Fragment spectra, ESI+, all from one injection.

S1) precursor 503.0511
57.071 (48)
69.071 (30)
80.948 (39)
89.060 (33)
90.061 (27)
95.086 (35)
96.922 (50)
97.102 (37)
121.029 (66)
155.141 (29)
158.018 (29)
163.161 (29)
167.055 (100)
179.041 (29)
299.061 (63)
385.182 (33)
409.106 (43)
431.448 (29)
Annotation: Low-mass fragments fit 97.102 C7H13+, 95.086 C7H11+, 89.060 C4H9O2+, 69.071 C5H9+, 57.071 C4H9+. Eluted at 30.1 min.

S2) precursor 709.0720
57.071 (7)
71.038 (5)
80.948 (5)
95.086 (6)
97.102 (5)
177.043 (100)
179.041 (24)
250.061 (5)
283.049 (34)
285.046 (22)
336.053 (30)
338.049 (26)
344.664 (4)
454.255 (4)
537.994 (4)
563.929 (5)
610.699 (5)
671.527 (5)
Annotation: Low-mass fragments fit 97.102 C7H13+, 95.086 C7H11+, 57.071 C4H9+. Eluted at 29.8 min.

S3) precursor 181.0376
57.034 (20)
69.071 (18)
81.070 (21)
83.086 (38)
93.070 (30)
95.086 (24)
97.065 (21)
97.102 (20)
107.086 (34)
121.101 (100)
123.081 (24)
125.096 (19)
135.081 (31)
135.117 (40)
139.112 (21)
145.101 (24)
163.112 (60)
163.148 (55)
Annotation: Low-mass fragments fit 57.034 C3H5O+. Eluted at 31.1 min.

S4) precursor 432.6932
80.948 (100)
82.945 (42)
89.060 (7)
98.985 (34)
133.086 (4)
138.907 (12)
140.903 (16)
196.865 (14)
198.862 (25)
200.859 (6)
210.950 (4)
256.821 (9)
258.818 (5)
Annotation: Likely inorganic or metal-containing ion. (p = 0.80). Eluted at 31.7 min.

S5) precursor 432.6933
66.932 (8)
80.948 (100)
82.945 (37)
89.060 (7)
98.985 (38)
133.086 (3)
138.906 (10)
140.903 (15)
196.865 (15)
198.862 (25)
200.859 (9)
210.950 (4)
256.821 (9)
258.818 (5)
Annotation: Likely inorganic or metal-containing ion. (p = 0.80). Eluted at 31.1 min.

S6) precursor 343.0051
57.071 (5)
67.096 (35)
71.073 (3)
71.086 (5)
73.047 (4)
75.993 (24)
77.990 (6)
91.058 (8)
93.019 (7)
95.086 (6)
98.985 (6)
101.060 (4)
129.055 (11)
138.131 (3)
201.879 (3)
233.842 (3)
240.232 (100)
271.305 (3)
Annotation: Low-mass fragments fit 129.055 C6H9O3+, 95.086 C7H11+. Eluted at 30.3 min.

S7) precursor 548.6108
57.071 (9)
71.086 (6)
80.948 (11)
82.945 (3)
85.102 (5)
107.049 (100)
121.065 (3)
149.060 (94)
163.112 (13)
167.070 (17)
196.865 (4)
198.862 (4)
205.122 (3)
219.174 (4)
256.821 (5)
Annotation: Low-mass fragments fit 107.049 C7H7O+, 85.102 C6H13+, 71.086 C5H11+. Eluted at 29.9 min.

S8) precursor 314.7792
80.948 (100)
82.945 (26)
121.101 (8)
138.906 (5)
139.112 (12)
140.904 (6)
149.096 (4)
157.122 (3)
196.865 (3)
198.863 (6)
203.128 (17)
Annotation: No annotation. Eluted at 30.7 min.

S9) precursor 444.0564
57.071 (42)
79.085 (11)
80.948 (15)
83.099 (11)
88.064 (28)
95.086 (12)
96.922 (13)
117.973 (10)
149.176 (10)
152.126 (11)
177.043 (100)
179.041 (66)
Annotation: Low-mass fragments fit 95.086 C7H11+, 57.071 C4H9+. Eluted at 29.9 min.

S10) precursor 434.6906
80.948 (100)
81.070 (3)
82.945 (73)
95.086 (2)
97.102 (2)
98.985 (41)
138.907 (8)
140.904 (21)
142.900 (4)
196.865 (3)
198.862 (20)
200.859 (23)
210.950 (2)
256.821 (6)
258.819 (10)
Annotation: Likely inorganic or metal-containing ion. (p = 0.80). Eluted at 30.9 min.

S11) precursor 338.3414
57.071 (75) C4H9+
69.071 (79) C5H9+
71.086 (50) C5H11+
81.070 (60) C6H9+
83.086 (98) C6H11+
95.086 (69) C7H11+
97.102 (100) C7H13+
100.076 (31) C5H10NO+
109.101 (40) C8H13+
111.117 (56) C8H15+
114.092 (50) C6H12NO+
121.101 (34) C9H13+
125.133 (29) C9H17+
135.117 (45) C10H15+
149.132 (46) C11H17+
303.304 (50)
321.315 (45) C22H41O+ loss of NH3
338.341 (68) C22H44NO+ (precursor)
Annotation: Likely formula C22H43NO ([M+H]+, ion C22H44NO+). (p = 0.95). Eluted at 30.5 min.

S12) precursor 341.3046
57.034 (22) C3H5O+
57.071 (81) C4H9+
67.055 (15) C5H7+
69.071 (25) C5H9+
71.086 (82) C5H11+
73.047 (16)
75.993 (13)
81.071 (27) C6H9+
83.086 (23) C6H11+
85.102 (50) C6H13+
91.058 (51)
95.086 (51) C7H11+
97.102 (32) C7H13+
109.102 (23) C8H13+
111.117 (17) C8H15+
123.117 (7) C9H15+
149.096 (13) C10H13O+
341.305 (100) C21H41O3+ (precursor)
Annotation: Likely the lipid MG 18:0 (C21H42O4, [M+H-H2O]+). (p = 0.82). Eluted at 30.8 min.

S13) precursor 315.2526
67.055 (6) C5H7+
69.071 (4)
80.948 (100)
81.070 (9) C6H9+
82.945 (29)
95.086 (9) C7H11+
107.086 (5) C8H11+
121.101 (29) C9H13+
138.906 (7)
139.112 (66) C9H15O+
140.904 (4)
149.096 (12) C10H13O+
157.122 (9) C9H17O2+
167.107 (5) C10H15O2+
185.117 (8) C10H17O3+
187.112 (9)
203.128 (69) C10H19O4+
259.190 (5)
Annotation: Likely formula C18H34O4 ([M+H]+, ion C18H35O4+). (p = 1.00). Eluted at 30.0 min.
Structure candidates for C18H34O4 [M+H]+, most likely first: Dibutyl sebacate, CCCCOC(=O)CCCCCCCCC(=O)OCCCC: 28%; bis(2-methylpropyl) decanedioate, CC(C)COC(=O)CCCCCCCCC(=O)OCC(C)C: 6%; 1-O-butyl 10-O-(2-methylpropyl) decanedioate, CCCCOC(=O)CCCCCCCCC(=O)OCC(C)C: 3%; not listed: 63%

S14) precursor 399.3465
55.055 (15) C4H7+
57.071 (41) C4H9+
66.993 (43)
67.055 (15) C5H7+
69.070 (16) C5H9+
71.086 (75) C5H11+
81.070 (14) C6H9+
83.086 (23) C6H11+
85.102 (60) C6H13+
95.086 (23) C7H11+
97.102 (21) C7H13+
101.060 (68) C5H9O2+
109.102 (25) C8H13+
111.044 (99) C6H7O2+
129.055 (100) C6H9O3+
147.065 (41) C6H11O4+
296.295 (72)
353.320 (23)
Annotation: Likely formula C24H46O4 ([M+H]+, ion C24H47O4+). (p = 0.94). Eluted at 30.4 min.
Structure candidates for C24H46O4 [M+H]+, most likely first: bis(7-methyloctyl) hexanedioate, CC(C)CCCCCCOC(=O)CCCCC(=O)OCCCCCCC(C)C: 16%; dinonyl hexanedioate, CCCCCCCCCOC(=O)CCCCC(=O)OCCCCCCCCC: 3%; not listed: 81%

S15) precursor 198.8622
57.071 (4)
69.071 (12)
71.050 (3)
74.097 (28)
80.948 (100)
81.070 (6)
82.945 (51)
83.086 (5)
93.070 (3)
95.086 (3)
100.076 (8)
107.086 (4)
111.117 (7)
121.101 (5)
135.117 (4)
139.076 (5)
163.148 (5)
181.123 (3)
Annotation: Unknown. Eluted at 30.9 min.

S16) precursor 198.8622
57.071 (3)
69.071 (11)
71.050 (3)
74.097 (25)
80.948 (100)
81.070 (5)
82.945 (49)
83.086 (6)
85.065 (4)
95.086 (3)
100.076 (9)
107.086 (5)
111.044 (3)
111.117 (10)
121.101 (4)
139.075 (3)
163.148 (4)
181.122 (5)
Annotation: No annotation. Eluted at 29.7 min.

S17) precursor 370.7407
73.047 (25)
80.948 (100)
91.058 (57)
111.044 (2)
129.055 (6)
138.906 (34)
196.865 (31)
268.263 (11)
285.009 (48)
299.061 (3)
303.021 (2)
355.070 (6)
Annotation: Likely salt cluster ion: Cl6Na7+. (p = 0.61). Eluted at 29.7 min.

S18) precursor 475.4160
57.071 (9) C4H9+
71.086 (6) C5H11+
85.102 (4)
107.050 (100) C7H7O+
121.065 (4)
149.060 (51) C9H9O2+
163.112 (15) C11H15O+
167.070 (3)
205.122 (3)
Annotation: [M+H]+ of C31H54O3; probably octadecyl 3-(3-tert-butyl-4-hydroxyphenyl)propanoate, CCCCCCCCCCCCCCCCCCOC(=O)CCc1ccc(O)c(C(C)(C)C)c1 or a near isomer. (p = 0.71). Eluted at 30.6 min.
Structure candidates for C31H54O3 [M+H]+, most likely first: octadecyl 3-(3-tert-butyl-4-hydroxyphenyl)propanoate, CCCCCCCCCCCCCCCCCCOC(=O)CCc1ccc(O)c(C(C)(C)C)c1: 71%; tetradecyl 3-(3,5-ditert-butyl-4-hydroxyphenyl)propanoate, CCCCCCCCCCCCCCOC(=O)CCc1cc(C(C)(C)C)c(O)c(C(C)(C)C)c1: 4%; not listed: 25%

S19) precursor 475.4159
57.071 (9) C4H9+
71.086 (6) C5H11+
85.102 (5) C6H13+
107.049 (100) C7H7O+
121.065 (4) C8H9O+
149.060 (51) C9H9O2+
163.112 (15) C11H15O+
167.070 (3)
205.122 (3)
Annotation: [M+H]+ of C31H54O3; probably octadecyl 3-(3-tert-butyl-4-hydroxyphenyl)propanoate, CCCCCCCCCCCCCCCCCCOC(=O)CCc1ccc(O)c(C(C)(C)C)c1 or a near isomer. (p = 0.71). Eluted at 31.1 min.
Structure candidates for C31H54O3 [M+H]+, most likely first: octadecyl 3-(3-tert-butyl-4-hydroxyphenyl)propanoate, CCCCCCCCCCCCCCCCCCOC(=O)CCc1ccc(O)c(C(C)(C)C)c1: 71%; tetradecyl 3-(3,5-ditert-butyl-4-hydroxyphenyl)propanoate, CCCCCCCCCCCCCCOC(=O)CCc1cc(C(C)(C)C)c(O)c(C(C)(C)C)c1: 4%; not listed: 25%

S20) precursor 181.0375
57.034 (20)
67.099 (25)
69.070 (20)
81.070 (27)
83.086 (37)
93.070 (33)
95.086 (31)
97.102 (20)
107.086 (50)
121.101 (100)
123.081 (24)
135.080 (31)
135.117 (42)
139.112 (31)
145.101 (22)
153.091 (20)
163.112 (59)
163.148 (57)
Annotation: Low-mass fragments fit 57.034 C3H5O+. Eluted at 30.2 min.

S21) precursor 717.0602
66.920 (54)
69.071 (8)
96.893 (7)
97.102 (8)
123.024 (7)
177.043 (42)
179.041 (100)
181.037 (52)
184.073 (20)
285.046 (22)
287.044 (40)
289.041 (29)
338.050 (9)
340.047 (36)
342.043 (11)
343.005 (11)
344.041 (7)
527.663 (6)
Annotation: Low-mass fragments fit 97.102 C7H13+, 69.071 C5H9+. Eluted at 30.2 min.

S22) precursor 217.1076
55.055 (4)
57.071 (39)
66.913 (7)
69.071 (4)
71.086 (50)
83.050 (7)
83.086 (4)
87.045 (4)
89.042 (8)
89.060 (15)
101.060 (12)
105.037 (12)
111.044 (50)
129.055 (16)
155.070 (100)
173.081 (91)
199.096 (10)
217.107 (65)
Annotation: Candidate ion formulas, none certain: C10H17O5+ (78% of fragment height). Assuming C10H17O5+: fragments: 199.096 C10H15O4+, 173.081 C8H13O4+, 155.070 C8H11O3+, 129.055 C6H9O3+, 111.044 C6H7O2+, 101.060 C5H9O2+, 89.060 C4H9O2+, 83.086 C6H11+, 83.050 C5H7O+, 71.086 C5H11+, 57.071 C4H9+, 55.055 C4H7+. Eluted at 31.4 min.

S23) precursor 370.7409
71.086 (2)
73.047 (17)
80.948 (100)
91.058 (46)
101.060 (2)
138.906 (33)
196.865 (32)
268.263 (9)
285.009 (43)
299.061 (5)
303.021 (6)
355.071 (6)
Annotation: Likely salt cluster ion: Cl6Na7+. (p = 0.61). Eluted at 31.3 min.

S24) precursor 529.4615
57.071 (46) C4H9+
71.086 (34) C5H11+
80.948 (19)
81.070 (10) C6H9+
83.086 (8) C6H11+
85.102 (21) C6H13+
95.086 (11) C7H11+
147.044 (6) C9H7O2+
165.055 (62) C9H9O3+
203.107 (6) C13H15O2+
217.158 (5)
219.174 (60) C15H23O+
221.117 (20) C13H17O3+
233.190 (7) C16H25O+
235.169 (100) C15H23O2+
259.133 (6)
259.169 (27) C17H23O2+
487.449 (22)
Annotation: Ion formula probably C35H61O3+. (p = 0.69). Eluted at 30.5 min.
Structure candidates, most likely first: CCCCCCCCCCCCCCCCCCOC(=O)CC(O)c1cc(C(C)(C)C)c(O)c(C(C)(C)C)c1 as [M+H-H2O]+: 30%; CCCCCCCCCCCCCCCCCCOC(=O)C=Cc1cc(C(C)(C)C)c(O)c(C(C)(C)C)c1 as [M+H]+: 12%; not listed: 58%

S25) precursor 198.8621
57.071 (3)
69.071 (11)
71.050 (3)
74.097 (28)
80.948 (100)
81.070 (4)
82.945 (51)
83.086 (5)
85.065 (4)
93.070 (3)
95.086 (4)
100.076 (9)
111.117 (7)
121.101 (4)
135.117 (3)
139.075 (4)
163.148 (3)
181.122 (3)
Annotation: No confident match or formula. Eluted at 31.7 min.

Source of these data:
Species named by the depositors: Bathymodiolus antarcticus|1684310
Mass spectrometer: Q Exactive
Study design: Spatial metabolomics of deep-sea mussel gill tissue hosting intracellular symbiotic bacteria. The UPLC-MS/MS assay profiles gill filament extracts from several Bathymodiolus and related mussel species, alongside blanks.
Preparation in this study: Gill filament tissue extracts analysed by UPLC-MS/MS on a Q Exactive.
This injection: material: gill filament
Project: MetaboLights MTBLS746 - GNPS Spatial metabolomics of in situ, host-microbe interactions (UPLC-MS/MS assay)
